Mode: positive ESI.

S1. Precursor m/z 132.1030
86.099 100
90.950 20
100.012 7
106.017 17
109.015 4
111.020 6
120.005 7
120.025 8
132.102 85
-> Best ion formula, uncertain: C6H14NO2+. This scan alone may not settle the call. RT 4.9 min.

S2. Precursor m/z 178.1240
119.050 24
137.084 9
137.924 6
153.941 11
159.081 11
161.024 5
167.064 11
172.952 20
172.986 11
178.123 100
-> The ion is C11H16NO+. This scan alone may not settle the call. RT 5.5 min.

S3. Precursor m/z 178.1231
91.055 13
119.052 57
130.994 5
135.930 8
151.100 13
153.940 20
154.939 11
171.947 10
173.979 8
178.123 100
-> Ion C11H16NO+, likely [M+H]+ of C11H15NO; structure open. RT 5.5 min.

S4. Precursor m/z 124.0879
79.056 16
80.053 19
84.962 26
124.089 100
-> Best ion formula, uncertain: C6H10N3+. This scan alone may not settle the call. RT 5.6 min.

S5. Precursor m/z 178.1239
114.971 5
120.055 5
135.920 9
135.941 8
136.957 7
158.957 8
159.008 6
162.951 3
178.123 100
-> Best ion formula, uncertain: C11H16NO+. This scan alone may not settle the call. RT 6.1 min.

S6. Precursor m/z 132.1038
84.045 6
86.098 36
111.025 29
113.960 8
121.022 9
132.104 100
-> Mass differences fit CH2O2 to 86.098. RT 6.5 min.

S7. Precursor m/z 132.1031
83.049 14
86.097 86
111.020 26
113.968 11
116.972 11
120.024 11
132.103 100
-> Mass differences fit CH2O2 to 86.097. RT 7.1 min.

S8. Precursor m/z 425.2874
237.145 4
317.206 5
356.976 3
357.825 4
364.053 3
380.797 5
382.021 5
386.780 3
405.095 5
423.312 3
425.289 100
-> Best ion formula, uncertain: C22H42NaO6+. This ion alone may not settle the call. RT 7.3 min.

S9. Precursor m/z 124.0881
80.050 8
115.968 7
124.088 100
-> Ion C6H10N3+, likely [M+H]+ of C6H9N3; structure open. RT 8.0 min.
Structure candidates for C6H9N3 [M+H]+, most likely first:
  benzene-1,3,5-triamine, Nc1cc(N)cc(N)c1: 0.14
  benzene-1,2,4-triamine, Nc1ccc(N)c(N)c1: 0.06
  benzene-1,2,3-triamine, Nc1cccc(N)c1N: 0.04
  none of these: 0.76
Assigned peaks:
  80.050 C5H6N+
  124.088 precursor

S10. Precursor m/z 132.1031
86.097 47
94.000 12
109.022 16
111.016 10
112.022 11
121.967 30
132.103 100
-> Mass differences fit CH2O2 to 86.097. RT 8.2 min.

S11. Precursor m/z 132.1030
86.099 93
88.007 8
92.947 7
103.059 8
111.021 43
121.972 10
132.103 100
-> Best ion formula, uncertain: C6H14NO2+. This scan alone may not settle the call. RT 8.8 min.

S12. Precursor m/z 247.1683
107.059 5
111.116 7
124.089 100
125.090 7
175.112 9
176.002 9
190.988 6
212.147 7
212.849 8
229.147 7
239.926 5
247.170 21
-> Best ion formula, uncertain: C16H23O2+. RT 9.0 min.
Assigned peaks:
  111.116 C8H15+
  175.112 C12H15O+
  247.170 precursor

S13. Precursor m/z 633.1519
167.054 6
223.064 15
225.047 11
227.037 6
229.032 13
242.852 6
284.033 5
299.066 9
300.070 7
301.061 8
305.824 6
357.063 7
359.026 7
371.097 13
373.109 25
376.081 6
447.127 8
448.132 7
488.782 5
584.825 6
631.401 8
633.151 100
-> Ranked ion formulas (unconfirmed): C32H29N2O10S+, score 0.55. Top candidate: [M+H]+ of C32H28N2O10S. If C32H29N2O10S+: assigned ions: 299.066 C15H11N2O5+, 229.032 C13H9O2S+, 227.037 C10H11O4S+, 225.047 C13H9N2S+, 223.064 C8H15O5S+, 167.054 C5H11O6+. RT 9.3 min.

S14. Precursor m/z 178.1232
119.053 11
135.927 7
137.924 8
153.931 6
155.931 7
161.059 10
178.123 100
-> The ion is C11H16NO+. This scan alone may not settle the call. RT 9.4 min.

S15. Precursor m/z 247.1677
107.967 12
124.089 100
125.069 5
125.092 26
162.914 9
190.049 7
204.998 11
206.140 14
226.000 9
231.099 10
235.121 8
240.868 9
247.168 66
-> Best ion formula, uncertain: C12H19N6+. This scan alone may not settle the call. Some main peaks are unassigned, so the spectrum may be mixed. RT 9.5 min.

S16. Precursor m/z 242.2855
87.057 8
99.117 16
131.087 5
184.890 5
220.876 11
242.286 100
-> Best ion formula, uncertain: C16H36N+. RT 9.6 min.

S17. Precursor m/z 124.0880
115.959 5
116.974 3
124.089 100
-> Best ion formula, uncertain: C4H15NOP+. May be an in-source fragment. RT 9.6 min.

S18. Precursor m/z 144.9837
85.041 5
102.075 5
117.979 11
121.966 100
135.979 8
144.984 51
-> Best ion formula, uncertain: C5H2N2NaS+. Some main peaks are unassigned, so the spectrum may be mixed. RT 9.7 min.

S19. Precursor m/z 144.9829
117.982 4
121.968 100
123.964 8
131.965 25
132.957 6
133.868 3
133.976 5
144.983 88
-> Reads as chromium adduct ion (CrC2H7NO3+). RT 10.2 min.

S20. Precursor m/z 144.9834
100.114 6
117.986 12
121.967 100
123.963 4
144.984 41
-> Best ion formula, uncertain: C5H2N2NaS+. Some main peaks are unassigned, so the spectrum may be mixed. RT 10.3 min.

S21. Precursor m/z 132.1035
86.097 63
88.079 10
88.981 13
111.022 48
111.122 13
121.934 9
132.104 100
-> Mass differences fit CH2O2 to 86.097. RT 10.4 min.

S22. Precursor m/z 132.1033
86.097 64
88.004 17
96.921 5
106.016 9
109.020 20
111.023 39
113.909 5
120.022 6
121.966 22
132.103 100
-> Mass differences fit CH2O2 to 86.097. RT 10.4 min.

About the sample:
MS platform: maXis
Run type: pooled QC
Study: CalTech murine model autism study
Repository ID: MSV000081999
